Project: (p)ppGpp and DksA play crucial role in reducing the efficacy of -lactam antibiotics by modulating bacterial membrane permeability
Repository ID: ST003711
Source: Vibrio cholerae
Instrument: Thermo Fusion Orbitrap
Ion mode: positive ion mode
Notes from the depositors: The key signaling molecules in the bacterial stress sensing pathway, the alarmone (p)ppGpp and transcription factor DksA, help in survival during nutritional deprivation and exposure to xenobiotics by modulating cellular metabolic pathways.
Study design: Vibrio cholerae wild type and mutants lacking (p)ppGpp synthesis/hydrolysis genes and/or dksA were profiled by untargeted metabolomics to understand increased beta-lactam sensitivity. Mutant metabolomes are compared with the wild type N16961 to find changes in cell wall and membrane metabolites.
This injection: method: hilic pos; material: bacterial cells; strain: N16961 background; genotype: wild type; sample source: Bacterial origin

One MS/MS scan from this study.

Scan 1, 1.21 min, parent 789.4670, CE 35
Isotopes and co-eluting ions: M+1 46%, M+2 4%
414.2169; 100 "C21H33KN3O3+"
587.2177; 4
144.0662; 2
548.4764; 2
89.0599; 2
617.1896; 1
Tentative composition C42H66KN6O6+. This ion alone may not settle the call.
